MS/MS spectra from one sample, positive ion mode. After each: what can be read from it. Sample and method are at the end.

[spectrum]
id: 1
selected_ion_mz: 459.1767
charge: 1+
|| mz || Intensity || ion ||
|| 296.065 || 1000 || C15H13NaO5+• ||
|| 297.069 || 110 ||  ||
|| 459.177 || 175 || C26H28NaO6+ (precursor) ||
-> Ion C26H28NaO6+, likely [M+Na]+ of C26H28O6; structure open. Retention 6.3 min.

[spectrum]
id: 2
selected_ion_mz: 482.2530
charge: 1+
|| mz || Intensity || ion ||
|| 69.070 || 677 || C5H9+ ||
|| 79.054 || 36 ||  ||
|| 93.070 || 62 || C7H9+ ||
|| 95.049 || 43 || C6H7O+ ||
|| 95.085 || 32 ||  ||
|| 107.049 || 299 || C7H7O+ ||
|| 107.085 || 40 ||  ||
|| 109.101 || 27 ||  ||
|| 121.065 || 131 || C8H9O+ ||
|| 121.101 || 61 || C9H13+ ||
|| 135.116 || 34 ||  ||
|| 145.101 || 38 ||  ||
|| 163.111 || 270 || C11H15O+ ||
|| 275.091 || 68 || C15H15O5+ ||
|| 303.228 || 30 ||  ||
|| 309.297 || 34 ||  ||
|| 325.273 || 26 ||  ||
|| 329.209 || 43 || C21H29O3+ ||
|| 365.175 || 62 || C23H25O4+ ||
|| 382.331 || 67 ||  ||
|| 437.195 || 1000 || C26H29O6+ (loss of C2H7N) ||
|| 438.198 || 174 ||  ||
-> Best ion formula, uncertain: C28H36NO6+. Retention 6.4 min.

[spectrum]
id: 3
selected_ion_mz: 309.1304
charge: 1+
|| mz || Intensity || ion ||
|| 67.054 || 56 || C5H7+ ||
|| 69.070 || 59 || C5H9+ ||
|| 79.054 || 39 || C6H7+ ||
|| 81.070 || 131 || C6H9+ ||
|| 93.070 || 81 || C7H9+ ||
|| 95.085 || 76 || C7H11+ ||
|| 99.080 || 114 || C6H11O+ ||
|| 105.070 || 48 || C8H9+ ||
|| 107.085 || 50 || C8H11+ ||
|| 109.065 || 42 || C7H9O+ ||
|| 119.085 || 52 || C9H11+ ||
|| 121.101 || 53 || C9H13+ ||
|| 123.044 || 52 || C7H7O2+ ||
|| 133.101 || 67 || C10H13+ ||
|| 137.059 || 50 || C8H9O2+ ||
|| 147.116 || 51 || C11H15+ ||
|| 193.122 || 235 || C12H17O2+ ||
|| 217.194 || 62 ||  ||
|| 259.205 || 50 ||  ||
|| 291.195 || 47 ||  ||
|| 291.231 || 41 ||  ||
|| 309.130 || 1000 || C14H22NaO6+ (precursor) ||
-> Best ion formula, uncertain: C14H22NaO6+. This scan alone may not settle the call. Retention 6.4 min.

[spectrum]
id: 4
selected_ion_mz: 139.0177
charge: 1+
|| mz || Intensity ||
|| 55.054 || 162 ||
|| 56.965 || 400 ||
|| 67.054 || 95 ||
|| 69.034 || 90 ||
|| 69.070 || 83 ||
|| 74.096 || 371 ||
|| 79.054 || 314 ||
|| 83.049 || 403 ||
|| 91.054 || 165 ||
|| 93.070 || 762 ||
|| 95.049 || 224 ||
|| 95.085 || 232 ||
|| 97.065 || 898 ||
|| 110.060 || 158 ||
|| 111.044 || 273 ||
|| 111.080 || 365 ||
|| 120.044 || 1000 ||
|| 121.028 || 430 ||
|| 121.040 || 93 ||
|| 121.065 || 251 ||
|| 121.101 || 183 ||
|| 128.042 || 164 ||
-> Probably not a sample metabolite as such: calcium adduct ion, CaC4H7N2O+. This scan alone may not settle the call. Retention 6.4 min.

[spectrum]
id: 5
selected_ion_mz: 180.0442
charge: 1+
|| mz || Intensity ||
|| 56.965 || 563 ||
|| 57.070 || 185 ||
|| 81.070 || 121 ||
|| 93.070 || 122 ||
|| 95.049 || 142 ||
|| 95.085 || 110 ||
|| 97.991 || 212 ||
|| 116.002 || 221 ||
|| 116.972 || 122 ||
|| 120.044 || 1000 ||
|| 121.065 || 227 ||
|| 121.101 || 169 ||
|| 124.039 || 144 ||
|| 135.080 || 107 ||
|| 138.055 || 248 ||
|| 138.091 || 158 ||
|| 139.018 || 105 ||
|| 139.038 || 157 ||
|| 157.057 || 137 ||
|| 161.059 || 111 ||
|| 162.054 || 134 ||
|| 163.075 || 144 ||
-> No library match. No confident formula. Low-mass fragments fit 57.070 C4H9+. Retention 6.4 min.

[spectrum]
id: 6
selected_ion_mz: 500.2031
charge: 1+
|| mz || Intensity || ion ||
|| 296.065 || 1000 || C15H13NaO5+• ||
|| 297.069 || 119 ||  ||
|| 459.176 || 288 || C26H28NaO6+ (loss of C2H3N) ||
|| 460.180 || 46 ||  ||
-> Best ion formula, uncertain: C28H31NNaO6+. This ion alone may not settle the call. Retention 6.4 min.

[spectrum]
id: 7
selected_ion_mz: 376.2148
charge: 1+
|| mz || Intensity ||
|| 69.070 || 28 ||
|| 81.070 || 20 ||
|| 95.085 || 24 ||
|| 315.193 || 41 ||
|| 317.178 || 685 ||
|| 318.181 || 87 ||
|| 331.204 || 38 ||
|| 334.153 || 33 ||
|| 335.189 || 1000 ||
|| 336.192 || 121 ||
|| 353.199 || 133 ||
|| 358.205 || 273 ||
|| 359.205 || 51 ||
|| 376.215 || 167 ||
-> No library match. Formula candidates: C18H34NO5S+ (60% of fragment height). Losses from the precursor: H2O to 358.205. Retention 6.4 min.

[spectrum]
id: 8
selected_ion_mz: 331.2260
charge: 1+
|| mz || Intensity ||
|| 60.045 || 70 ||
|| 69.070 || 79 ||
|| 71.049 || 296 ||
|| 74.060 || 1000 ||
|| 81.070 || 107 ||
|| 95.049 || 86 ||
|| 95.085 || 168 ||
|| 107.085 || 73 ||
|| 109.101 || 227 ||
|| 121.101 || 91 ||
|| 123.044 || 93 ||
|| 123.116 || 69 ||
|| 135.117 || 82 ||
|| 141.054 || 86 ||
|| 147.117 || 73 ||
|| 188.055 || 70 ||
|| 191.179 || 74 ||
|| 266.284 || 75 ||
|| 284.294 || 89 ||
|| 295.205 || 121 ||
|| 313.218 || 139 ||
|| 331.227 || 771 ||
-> Composition C21H31O3+; not identified further. Retention 6.4 min.

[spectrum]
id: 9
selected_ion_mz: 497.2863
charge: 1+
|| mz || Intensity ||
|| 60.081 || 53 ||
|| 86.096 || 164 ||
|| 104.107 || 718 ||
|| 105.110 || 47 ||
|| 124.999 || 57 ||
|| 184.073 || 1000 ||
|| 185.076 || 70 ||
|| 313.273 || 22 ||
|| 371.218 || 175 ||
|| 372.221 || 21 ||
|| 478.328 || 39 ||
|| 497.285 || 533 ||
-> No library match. No confident formula. Low-mass fragments fit 104.107 C5H14NO+, 86.096 C5H12N+, 60.081 C3H10N+. Possible markers: 104.107 (choline). Retention 6.4 min.

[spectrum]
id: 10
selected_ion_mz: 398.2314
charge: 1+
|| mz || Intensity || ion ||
|| 68.997 || 87 || C3HO2+ ||
|| 84.044 || 229 || C4H6NO+ ||
|| 102.055 || 286 || C4H8NO2+ ||
|| 105.070 || 74 || C8H9+ ||
|| 119.085 || 145 || C9H11+ ||
|| 126.018 || 96 || C5H4NO3+ ||
|| 145.101 || 72 || C11H13+ ||
|| 152.034 || 388 || C7H6NO3+ ||
|| 159.116 || 119 || C12H15+ ||
|| 170.044 || 365 || C7H8NO4+ ||
|| 173.132 || 308 || C13H17+ ||
|| 180.065 || 71 || C9H10NO3+ ||
|| 188.055 || 1000 ||  ||
|| 201.163 || 121 || C15H21+ ||
|| 213.163 || 72 || C16H21+ ||
|| 227.179 || 118 || C17H23+ ||
|| 229.194 || 286 || C17H25+ ||
|| 296.294 || 619 ||  ||
|| 330.169 || 122 || C19H24NO4+ (loss of C5H8) ||
|| 336.195 || 71 || C22H26NO2+ (loss of C2H6O2) ||
|| 380.221 || 96 || C24H30NO3+ (loss of H2O) ||
|| 398.232 || 159 || C24H32NO4+ (precursor) ||
-> Ion C24H32NO4+, likely [M+H]+ of C24H31NO4; structure open. Retention 6.4 min.
Ranked candidates for C24H31NO4 [M+H]+: Altercrasin E, CC=CC1C=C2C=CC3CC(C)CCC3C2(C)C(=O)C12C(=O)NC(C(C)O)C2=O (0.15); CC=CC=CC1C=CC2CC(C)C=CC2C1(C)C(O)=C1C(=O)NC(C(C)O)C1=O (in silico) (0.10); other (0.75)

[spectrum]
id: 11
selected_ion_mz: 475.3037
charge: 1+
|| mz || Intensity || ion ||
|| 69.070 || 292 || C5H9+ ||
|| 71.049 || 675 || C4H7O+ ||
|| 81.070 || 215 || C6H9+ ||
|| 83.085 || 134 || C6H11+ ||
|| 95.085 || 229 || C7H11+ ||
|| 107.085 || 355 || C8H11+ ||
|| 109.101 || 161 || C8H13+ ||
|| 119.085 || 230 || C9H11+ ||
|| 121.101 || 157 || C9H13+ ||
|| 123.117 || 284 || C9H15+ ||
|| 133.101 || 146 || C10H13+ ||
|| 147.116 || 307 || C11H15+ ||
|| 159.116 || 129 || C12H15+ ||
|| 161.132 || 129 || C12H17+ ||
|| 191.106 || 267 || C12H15O2+ ||
|| 217.195 || 141 || C16H25+ ||
|| 229.195 || 150 || C17H25+ ||
|| 312.039 || 1000 ||  ||
|| 331.226 || 729 || C21H31O3+ ||
|| 433.231 || 206 ||  ||
|| 457.294 || 197 || C28H41O5+ (loss of H2O) ||
|| 475.305 || 425 || C28H43O6+ (precursor) ||
-> Composition C28H43O6+; not identified further. Retention 6.4 min.

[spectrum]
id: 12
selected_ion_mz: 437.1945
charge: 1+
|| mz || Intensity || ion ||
|| 55.018 || 38 ||  ||
|| 57.070 || 29 ||  ||
|| 69.070 || 1000 || C5H9+ ||
|| 70.073 || 23 ||  ||
|| 79.054 || 52 || C6H7+ ||
|| 93.070 || 83 || C7H9+ ||
|| 95.049 || 59 || C6H7O+ ||
|| 107.049 || 433 || C7H7O+ ||
|| 107.085 || 50 || C8H11+ ||
|| 119.085 || 24 ||  ||
|| 121.065 || 187 || C8H9O+ ||
|| 121.101 || 58 || C9H13+ ||
|| 135.117 || 37 ||  ||
|| 145.101 || 45 || C11H13+ ||
|| 163.111 || 383 || C11H15O+ ||
|| 231.065 || 33 ||  ||
|| 275.091 || 76 || C15H15O5+ ||
|| 365.174 || 76 || C23H25O4+ (loss of C3H4O2) ||
|| 367.189 || 28 ||  ||
|| 393.168 || 21 ||  ||
|| 395.184 || 26 ||  ||
|| 437.194 || 608 || C26H29O6+ (precursor) ||
-> Best ion formula, uncertain: C26H29O6+. Retention 6.5 min.

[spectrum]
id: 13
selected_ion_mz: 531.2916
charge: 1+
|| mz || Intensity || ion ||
|| 69.070 || 6 || C5H9+ ||
|| 81.070 || 8 || C6H9+ ||
|| 95.085 || 8 || C7H11+ ||
|| 119.085 || 9 || C9H11+ ||
|| 195.003 || 16 ||  ||
|| 199.058 || 12 || C7H12NaO5+ ||
|| 225.073 || 7 || C9H14NaO5+ ||
|| 269.062 || 22 || C10H14NaO7+ ||
|| 272.080 || 5 ||  ||
|| 317.177 || 10 ||  ||
|| 335.188 || 19 ||  ||
|| 358.206 || 5 ||  ||
|| 513.280 || 27 || C28H42NaO7+ (loss of H2O) ||
|| 514.284 || 10 ||  ||
|| 531.292 || 1000 || C28H44NaO8+ (precursor) ||
-> Best ion formula, uncertain: C28H44NaO8+. This ion alone may not settle the call. Retention 6.5 min.

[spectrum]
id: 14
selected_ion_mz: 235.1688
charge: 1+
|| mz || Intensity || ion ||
|| 57.070 || 138 || C4H9+ ||
|| 123.044 || 8 ||  ||
|| 179.106 || 204 || C11H15O2+ (loss of C4H8) ||
|| 180.110 || 11 ||  ||
|| 191.070 || 7 ||  ||
|| 217.085 || 12 ||  ||
|| 235.169 || 1000 || C15H23O2+ (precursor) ||
-> [M+H]+ of C15H22O2, probably 3,5-Ditert-butyl-4-hydroxybenzaldehyde, CC(C)(C)c1cc(C=O)cc(C(C)(C)C)c1O. Retention 6.5 min.
Ranked candidates for C15H22O2 [M+H]+: 3,5-Ditert-butyl-4-hydroxybenzaldehyde, CC(C)(C)c1cc(C=O)cc(C(C)(C)C)c1O (0.88); 3,5-Di-tert-butylsalicylaldehyde, CC(C)(C)c1cc(C=O)c(O)c(C(C)(C)C)c1 (0.06); other (0.06)

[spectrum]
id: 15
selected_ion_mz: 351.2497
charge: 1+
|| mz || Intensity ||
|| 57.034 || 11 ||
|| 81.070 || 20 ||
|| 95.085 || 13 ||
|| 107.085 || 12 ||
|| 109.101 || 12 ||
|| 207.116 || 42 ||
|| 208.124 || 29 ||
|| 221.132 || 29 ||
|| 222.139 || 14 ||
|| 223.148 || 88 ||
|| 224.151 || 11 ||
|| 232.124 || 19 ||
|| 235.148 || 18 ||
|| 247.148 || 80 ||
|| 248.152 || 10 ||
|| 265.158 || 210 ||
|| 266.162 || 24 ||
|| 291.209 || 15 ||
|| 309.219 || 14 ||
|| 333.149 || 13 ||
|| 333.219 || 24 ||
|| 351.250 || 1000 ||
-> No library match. No confident formula. Low-mass fragments fit 109.101 C8H13+, 107.085 C8H11+, 95.085 C7H11+, 81.070 C6H9+, 57.034 C3H5O+. Retention 6.5 min.

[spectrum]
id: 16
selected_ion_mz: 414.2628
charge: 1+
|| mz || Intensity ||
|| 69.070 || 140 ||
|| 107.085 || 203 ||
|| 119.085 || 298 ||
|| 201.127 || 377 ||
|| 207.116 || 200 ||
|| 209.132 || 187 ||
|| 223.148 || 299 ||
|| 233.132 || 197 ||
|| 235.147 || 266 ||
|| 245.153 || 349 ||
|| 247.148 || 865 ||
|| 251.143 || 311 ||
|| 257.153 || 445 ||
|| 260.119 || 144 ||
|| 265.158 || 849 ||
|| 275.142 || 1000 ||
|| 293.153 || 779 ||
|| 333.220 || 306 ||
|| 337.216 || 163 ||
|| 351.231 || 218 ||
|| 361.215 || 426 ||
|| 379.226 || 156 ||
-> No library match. Formula candidates: C25H36NO4+ (73% of fragment height). Losses from the precursor: H2O + NH3 to 379.226. Low-mass fragments fit 119.085 C9H11+, 107.085 C8H11+, 69.070 C5H9+. Retention 6.5 min.

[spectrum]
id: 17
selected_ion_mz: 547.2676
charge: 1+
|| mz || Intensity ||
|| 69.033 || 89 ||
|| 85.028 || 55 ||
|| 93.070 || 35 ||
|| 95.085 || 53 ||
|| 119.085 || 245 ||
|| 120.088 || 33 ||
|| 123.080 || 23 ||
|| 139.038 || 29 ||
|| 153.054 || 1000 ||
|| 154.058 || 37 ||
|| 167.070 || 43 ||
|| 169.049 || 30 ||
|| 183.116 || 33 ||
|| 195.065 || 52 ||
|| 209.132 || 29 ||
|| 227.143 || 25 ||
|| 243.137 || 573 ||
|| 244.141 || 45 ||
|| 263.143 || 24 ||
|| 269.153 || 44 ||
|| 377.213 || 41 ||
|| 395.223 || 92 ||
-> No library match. Formula candidates: C25H43N2O9S+ (97% of fragment height). Low-mass fragments fit 153.054 C8H9O3+, 119.085 C9H11+, 95.085 C7H11+, 85.028 C4H5O2+, 69.033 C4H5O+. Retention 6.5 min.

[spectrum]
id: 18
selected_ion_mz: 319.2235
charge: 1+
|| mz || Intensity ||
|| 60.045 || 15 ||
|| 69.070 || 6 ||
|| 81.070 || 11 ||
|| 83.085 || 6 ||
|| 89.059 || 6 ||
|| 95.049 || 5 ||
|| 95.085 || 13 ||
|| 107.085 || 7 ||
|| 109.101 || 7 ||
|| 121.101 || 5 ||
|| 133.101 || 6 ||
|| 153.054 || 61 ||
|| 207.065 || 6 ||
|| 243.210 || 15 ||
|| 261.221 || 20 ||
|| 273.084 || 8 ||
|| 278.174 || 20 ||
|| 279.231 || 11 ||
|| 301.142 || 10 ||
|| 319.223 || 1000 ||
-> Best ion formula, uncertain: C18H32NaO3+. This scan alone may not settle the call. Retention 6.5 min.

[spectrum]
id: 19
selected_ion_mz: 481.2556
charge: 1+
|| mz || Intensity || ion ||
|| 59.049 || 15 || C3H7O+ ||
|| 69.070 || 19 || C5H9+ ||
|| 81.070 || 20 || C6H9+ ||
|| 95.085 || 16 || C7H11+ ||
|| 107.085 || 16 || C8H11+ ||
|| 109.101 || 45 || C8H13+ ||
|| 119.085 || 11 || C9H11+ ||
|| 141.054 || 23 || C7H9O3+ ||
|| 147.117 || 19 || C11H15+ ||
|| 153.054 || 67 || C8H9O3+ ||
|| 189.163 || 20 || C14H21+ ||
|| 203.106 || 15 || C13H15O2+ ||
|| 221.117 || 71 || C13H17O3+ ||
|| 247.132 || 21 || C15H19O3+ ||
|| 273.148 || 16 || C17H21O3+ ||
|| 308.294 || 18 ||  ||
|| 311.200 || 22 || C21H27O2+ ||
|| 329.210 || 191 || C21H29O3+ ||
|| 330.213 || 25 ||  ||
|| 339.288 || 79 ||  ||
|| 340.292 || 34 ||  ||
|| 481.255 || 1000 || C27H38NaO6+ (precursor) ||
-> Tentatively CCCCOCCOCC(O)COc1ccc(C(C)(C)c2ccc(OCC3CO3)cc2)cc1 (C27H38O6, [M+Na]+). This ion alone may not settle the call. Retention 6.5 min.

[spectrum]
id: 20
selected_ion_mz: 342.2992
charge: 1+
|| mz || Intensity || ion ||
|| 67.054 || 281 || C5H7+ ||
|| 69.070 || 163 || C5H9+ ||
|| 81.070 || 320 || C6H9+ ||
|| 95.049 || 298 || C6H7O+ ||
|| 95.085 || 291 || C7H11+ ||
|| 105.033 || 310 || C7H5O+ ||
|| 107.085 || 172 || C8H11+ ||
|| 109.101 || 1000 || C8H13+ ||
|| 121.101 || 210 || C9H13+ ||
|| 123.044 || 245 || C7H7O2+ ||
|| 133.101 || 166 || C10H13+ ||
|| 135.117 || 195 || C10H15+ ||
|| 145.101 || 193 || C11H13+ ||
|| 147.117 || 199 || C11H15+ ||
|| 155.070 || 169 || C8H11O3+ ||
|| 163.075 || 553 ||  ||
|| 189.163 || 200 ||  ||
|| 235.132 || 140 ||  ||
|| 250.252 || 194 || C17H32N+ (loss of C3H8O3) ||
|| 268.263 || 229 || C17H34NO+ (loss of C3H6O2) ||
|| 278.050 || 266 ||  ||
|| 314.268 || 162 || C18H36NO3+ (loss of C2H4) ||
-> Best ion formula, uncertain: C20H40NO3+. Retention 6.5 min.

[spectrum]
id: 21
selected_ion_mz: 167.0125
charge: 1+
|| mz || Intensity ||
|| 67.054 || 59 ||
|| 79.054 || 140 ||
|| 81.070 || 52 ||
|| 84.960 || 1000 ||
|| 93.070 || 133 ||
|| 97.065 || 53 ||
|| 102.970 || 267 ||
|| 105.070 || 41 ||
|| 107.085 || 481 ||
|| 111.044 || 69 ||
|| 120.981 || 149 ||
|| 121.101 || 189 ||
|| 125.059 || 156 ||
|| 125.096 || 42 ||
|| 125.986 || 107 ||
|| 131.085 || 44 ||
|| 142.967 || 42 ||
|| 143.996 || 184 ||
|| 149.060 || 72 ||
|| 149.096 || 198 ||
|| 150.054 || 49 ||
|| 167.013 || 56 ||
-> Reads as inorganic or metal-containing ion. This scan alone may not settle the call. Retention 6.5 min.

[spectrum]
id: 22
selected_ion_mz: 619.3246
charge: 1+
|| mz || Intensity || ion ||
|| 81.070 || 590 || C6H9+ ||
|| 93.070 || 419 || C7H9+ ||
|| 95.085 || 554 || C7H11+ ||
|| 105.070 || 427 || C8H9+ ||
|| 107.085 || 458 || C8H11+ ||
|| 109.101 || 430 || C8H13+ ||
|| 119.085 || 342 || C9H11+ ||
|| 121.101 || 367 || C9H13+ ||
|| 123.044 || 877 || C7H7O2+ ||
|| 141.055 || 327 || C7H9O3+ ||
|| 161.132 || 304 || C12H17+ ||
|| 163.148 || 534 || C12H19+ ||
|| 167.034 || 421 || C8H7O4+ ||
|| 173.132 || 476 || C13H17+ ||
|| 195.029 || 464 || C9H7O5+ ||
|| 203.106 || 391 || C13H15O2+ ||
|| 221.117 || 963 || C13H17O3+ ||
|| 231.137 || 396 || C15H19O2+ ||
|| 249.148 || 429 || C15H21O3+ ||
|| 329.210 || 520 || C21H29O3+ ||
|| 451.283 || 1000 || C29H39O4+ ||
|| 619.326 || 756 || C35H48NaO8+ (precursor) ||
-> Best ion formula, uncertain: C35H48NaO8+. This scan alone may not settle the call. Retention 6.5 min.

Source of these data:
Organism or sample type: Alternaria
Acquired on: Q Exactive
Sample: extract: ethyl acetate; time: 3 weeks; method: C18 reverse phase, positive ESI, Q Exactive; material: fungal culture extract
Dataset: Chemical and Genetic Fungal Diversity
